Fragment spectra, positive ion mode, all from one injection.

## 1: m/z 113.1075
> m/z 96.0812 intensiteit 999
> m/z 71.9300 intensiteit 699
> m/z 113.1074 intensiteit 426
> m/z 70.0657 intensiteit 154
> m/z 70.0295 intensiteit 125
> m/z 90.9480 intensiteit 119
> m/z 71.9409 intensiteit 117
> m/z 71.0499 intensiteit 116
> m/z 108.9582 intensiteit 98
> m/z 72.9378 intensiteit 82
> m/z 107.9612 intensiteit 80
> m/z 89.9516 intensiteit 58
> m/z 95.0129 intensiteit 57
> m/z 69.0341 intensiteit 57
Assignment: Likely formula C6H12N2 ([M+H]+, ion C6H13N2+). RT 708 s.

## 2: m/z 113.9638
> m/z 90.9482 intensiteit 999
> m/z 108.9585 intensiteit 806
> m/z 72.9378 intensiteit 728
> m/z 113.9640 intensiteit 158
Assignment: Likely iron adduct ion: FeC2H4NO+. RT 679 s.

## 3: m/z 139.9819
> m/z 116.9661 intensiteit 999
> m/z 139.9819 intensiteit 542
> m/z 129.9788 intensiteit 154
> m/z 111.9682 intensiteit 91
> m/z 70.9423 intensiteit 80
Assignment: Likely inorganic or metal-containing ion. RT 677 s.

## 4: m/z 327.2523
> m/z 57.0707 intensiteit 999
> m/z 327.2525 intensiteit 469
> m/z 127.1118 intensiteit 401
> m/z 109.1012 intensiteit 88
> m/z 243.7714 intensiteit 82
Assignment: Ion formula probably C19H35O4+. RT 683 s.
Annotated peaks: 327.2525: C19H35O4+ (precursor); 127.1118: C8H15O+; 109.1012: C8H13+; 57.0707: C4H9+

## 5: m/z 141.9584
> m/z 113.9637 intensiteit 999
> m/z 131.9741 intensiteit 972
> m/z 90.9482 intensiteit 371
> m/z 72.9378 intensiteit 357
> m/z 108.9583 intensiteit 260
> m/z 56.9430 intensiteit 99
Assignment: Likely inorganic or metal-containing ion. RT 665 s.

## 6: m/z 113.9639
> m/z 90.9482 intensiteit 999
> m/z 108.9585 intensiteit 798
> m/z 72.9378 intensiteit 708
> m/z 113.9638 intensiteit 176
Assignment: Likely iron adduct ion: FeC2H4NO+. RT 657 s.

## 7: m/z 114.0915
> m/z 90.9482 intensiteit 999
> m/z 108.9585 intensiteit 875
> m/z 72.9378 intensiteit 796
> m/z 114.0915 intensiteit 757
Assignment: Ion formula probably C6H12NO+. Some main peaks are unassigned, so the spectrum may be mixed. RT 663 s.

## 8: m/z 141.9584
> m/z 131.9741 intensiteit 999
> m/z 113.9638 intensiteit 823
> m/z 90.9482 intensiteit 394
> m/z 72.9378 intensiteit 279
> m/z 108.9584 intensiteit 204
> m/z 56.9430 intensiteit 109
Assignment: Likely inorganic or metal-containing ion. RT 688 s.

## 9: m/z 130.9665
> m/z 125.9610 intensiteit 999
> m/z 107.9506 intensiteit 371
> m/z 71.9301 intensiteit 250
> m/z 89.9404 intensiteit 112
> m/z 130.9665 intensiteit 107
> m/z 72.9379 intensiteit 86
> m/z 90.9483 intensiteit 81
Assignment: Likely inorganic or metal-containing ion. RT 662 s.

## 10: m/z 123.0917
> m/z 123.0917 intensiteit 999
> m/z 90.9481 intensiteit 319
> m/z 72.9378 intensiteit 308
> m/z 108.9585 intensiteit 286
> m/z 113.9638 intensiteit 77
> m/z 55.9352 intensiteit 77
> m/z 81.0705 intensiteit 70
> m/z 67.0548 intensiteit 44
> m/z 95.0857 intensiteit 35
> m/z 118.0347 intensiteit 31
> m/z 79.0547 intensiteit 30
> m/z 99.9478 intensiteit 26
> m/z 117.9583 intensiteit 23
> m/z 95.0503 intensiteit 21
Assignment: Ion formula probably C7H11N2+. This spectrum alone may not be enough to confirm it. RT 700 s.

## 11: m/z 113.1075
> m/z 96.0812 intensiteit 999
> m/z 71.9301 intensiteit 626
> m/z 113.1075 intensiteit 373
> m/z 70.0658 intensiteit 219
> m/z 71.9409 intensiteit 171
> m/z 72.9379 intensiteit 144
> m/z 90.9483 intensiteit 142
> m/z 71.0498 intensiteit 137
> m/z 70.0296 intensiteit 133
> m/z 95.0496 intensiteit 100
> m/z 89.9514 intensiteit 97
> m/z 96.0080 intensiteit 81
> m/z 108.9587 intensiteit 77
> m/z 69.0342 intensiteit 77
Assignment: Likely formula C6H12N2 ([M+H]+, ion C6H13N2+). RT 685 s.

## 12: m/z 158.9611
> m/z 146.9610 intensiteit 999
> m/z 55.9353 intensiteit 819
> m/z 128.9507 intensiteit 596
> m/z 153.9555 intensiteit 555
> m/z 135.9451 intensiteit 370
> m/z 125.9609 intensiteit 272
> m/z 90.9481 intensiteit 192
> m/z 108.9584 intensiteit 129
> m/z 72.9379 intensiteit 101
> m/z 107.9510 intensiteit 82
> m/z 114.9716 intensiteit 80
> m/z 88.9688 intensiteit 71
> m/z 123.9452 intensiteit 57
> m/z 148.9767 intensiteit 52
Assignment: Likely inorganic or metal-containing ion. RT 691 s.

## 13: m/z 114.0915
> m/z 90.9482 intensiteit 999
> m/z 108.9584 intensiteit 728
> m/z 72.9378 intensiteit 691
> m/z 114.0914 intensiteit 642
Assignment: Ion formula probably C6H12NO+. Some main peaks are unassigned, so the spectrum may be mixed. RT 697 s.

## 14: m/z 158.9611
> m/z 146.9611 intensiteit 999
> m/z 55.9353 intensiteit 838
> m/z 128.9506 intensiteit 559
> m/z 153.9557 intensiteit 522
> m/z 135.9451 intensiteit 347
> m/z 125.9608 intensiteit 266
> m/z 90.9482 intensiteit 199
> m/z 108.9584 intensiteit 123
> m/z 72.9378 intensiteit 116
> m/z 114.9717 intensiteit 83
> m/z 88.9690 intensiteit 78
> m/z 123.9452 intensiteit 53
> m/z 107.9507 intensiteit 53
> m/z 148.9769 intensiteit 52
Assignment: Likely inorganic or metal-containing ion. RT 702 s.

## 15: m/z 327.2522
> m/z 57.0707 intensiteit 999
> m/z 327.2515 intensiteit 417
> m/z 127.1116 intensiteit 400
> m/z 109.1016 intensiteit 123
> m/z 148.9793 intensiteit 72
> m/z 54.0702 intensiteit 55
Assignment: Ion formula probably C19H35O4+. RT 694 s.
Annotated peaks: 327.2515: C19H35O4+ (precursor); 127.1116: C8H15O+; 109.1016: C8H13+; 57.0707: C4H9+

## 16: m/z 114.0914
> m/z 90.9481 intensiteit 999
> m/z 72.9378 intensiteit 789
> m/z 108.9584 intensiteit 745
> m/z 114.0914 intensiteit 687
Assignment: Ion formula probably C6H12NO+. Some main peaks are unassigned, so the spectrum may be mixed. RT 686 s.

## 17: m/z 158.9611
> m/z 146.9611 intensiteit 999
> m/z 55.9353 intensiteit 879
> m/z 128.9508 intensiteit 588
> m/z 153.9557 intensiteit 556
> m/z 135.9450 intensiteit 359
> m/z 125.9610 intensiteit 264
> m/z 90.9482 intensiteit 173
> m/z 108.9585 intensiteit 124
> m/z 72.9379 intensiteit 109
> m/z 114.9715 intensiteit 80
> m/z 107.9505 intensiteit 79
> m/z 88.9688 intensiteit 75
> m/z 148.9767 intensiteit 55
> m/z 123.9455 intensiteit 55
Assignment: Likely inorganic or metal-containing ion. RT 657 s.

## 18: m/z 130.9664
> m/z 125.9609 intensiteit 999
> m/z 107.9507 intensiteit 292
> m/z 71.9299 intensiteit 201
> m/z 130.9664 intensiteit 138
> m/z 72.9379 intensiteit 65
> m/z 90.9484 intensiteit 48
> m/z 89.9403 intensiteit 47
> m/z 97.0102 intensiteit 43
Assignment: Likely inorganic or metal-containing ion. RT 673 s.

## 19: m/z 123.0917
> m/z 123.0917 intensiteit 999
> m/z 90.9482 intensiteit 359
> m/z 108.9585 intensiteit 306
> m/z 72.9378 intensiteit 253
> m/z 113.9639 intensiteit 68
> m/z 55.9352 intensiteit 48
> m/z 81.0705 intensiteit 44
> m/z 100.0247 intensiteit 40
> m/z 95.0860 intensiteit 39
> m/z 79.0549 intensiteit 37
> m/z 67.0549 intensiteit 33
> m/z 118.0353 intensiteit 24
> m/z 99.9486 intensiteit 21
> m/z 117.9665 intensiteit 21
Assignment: Ion formula probably C7H11N2+. This spectrum alone may not be enough to confirm it. RT 666 s.

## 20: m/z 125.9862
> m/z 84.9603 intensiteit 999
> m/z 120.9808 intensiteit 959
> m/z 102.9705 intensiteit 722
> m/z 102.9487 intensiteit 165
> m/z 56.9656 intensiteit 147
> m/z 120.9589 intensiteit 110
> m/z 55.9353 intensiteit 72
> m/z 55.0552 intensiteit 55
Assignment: Likely inorganic or metal-containing ion. RT 664 s.

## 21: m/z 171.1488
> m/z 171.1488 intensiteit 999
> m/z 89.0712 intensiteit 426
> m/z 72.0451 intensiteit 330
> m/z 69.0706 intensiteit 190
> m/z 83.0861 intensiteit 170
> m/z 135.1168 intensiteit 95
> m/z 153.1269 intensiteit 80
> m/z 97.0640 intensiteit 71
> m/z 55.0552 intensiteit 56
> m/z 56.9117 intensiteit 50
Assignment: Tentatively 3-Cyclohexyl-1,1-dimethylurea, CN(C)C(=O)NC1CCCCC1 (C9H18N2O, [M+H]+). RT 695 s.
Structure candidates for C9H18N2O [M+H]+, most likely first: 3-Cyclohexyl-1,1-dimethylurea, CN(C)C(=O)NC1CCCCC1 (0.60); other (0.40)
Annotated peaks: 171.1488: C9H19N2O+ (precursor); 89.0712: C3H9N2O+ loss of C6H10; 83.0861: C6H11+ loss of C3H8N2O; 72.0451: C3H6NO+ loss of C6H13N; 69.0706: C5H9+; 55.0552: C4H7+

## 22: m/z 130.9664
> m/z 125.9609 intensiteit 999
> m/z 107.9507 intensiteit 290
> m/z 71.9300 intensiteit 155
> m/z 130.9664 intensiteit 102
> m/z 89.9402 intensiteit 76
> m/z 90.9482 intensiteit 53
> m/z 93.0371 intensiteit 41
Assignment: Likely inorganic or metal-containing ion. RT 706 s.

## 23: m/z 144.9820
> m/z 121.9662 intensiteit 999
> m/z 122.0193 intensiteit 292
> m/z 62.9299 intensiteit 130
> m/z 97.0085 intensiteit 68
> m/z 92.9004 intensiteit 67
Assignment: Likely inorganic or metal-containing ion. RT 680 s.

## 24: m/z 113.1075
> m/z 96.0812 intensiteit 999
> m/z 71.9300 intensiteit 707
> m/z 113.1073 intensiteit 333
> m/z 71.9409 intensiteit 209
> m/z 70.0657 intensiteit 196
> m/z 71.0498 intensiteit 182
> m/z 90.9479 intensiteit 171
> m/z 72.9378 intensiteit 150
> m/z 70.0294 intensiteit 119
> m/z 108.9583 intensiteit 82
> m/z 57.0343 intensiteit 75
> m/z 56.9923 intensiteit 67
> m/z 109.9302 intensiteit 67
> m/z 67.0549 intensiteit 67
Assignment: Likely formula C6H12N2 ([M+H]+, ion C6H13N2+). RT 662 s.

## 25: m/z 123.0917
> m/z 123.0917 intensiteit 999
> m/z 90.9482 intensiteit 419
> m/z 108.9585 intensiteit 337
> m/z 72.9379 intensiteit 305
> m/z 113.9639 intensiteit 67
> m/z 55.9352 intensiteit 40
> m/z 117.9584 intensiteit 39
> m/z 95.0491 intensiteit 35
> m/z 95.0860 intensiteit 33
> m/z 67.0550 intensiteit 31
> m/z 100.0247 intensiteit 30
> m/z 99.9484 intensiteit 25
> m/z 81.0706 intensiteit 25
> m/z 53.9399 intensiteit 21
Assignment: Ion formula probably C7H11N2+. This spectrum alone may not be enough to confirm it. Some main peaks are unassigned, so the spectrum may be mixed. RT 678 s.

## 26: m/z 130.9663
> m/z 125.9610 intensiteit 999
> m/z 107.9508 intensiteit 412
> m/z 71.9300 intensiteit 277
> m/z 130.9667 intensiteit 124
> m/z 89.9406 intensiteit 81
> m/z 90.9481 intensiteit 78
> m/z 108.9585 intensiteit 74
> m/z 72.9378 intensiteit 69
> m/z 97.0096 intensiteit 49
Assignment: Likely inorganic or metal-containing ion. RT 695 s.

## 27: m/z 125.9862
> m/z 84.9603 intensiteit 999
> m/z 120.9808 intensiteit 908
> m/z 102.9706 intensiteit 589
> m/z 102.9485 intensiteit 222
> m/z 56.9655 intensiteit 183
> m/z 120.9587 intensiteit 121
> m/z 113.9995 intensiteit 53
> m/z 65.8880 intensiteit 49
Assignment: Likely inorganic or metal-containing ion. RT 687 s.

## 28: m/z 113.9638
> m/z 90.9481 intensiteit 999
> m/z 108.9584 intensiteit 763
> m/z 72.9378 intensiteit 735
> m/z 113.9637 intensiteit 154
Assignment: Likely iron adduct ion: FeC2H4NO+. RT 691 s.

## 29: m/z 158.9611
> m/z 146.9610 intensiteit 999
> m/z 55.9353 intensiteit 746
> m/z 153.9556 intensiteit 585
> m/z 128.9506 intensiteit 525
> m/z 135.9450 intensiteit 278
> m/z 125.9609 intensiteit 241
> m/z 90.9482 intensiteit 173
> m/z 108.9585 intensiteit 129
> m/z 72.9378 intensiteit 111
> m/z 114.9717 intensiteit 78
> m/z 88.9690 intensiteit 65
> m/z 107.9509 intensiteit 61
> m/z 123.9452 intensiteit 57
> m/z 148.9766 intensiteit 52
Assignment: Likely inorganic or metal-containing ion. RT 668 s.

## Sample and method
Mass spectrometer: Q Exactive
Run details: method: iterative inclusion list acquisition; run type: pooled QC
Title: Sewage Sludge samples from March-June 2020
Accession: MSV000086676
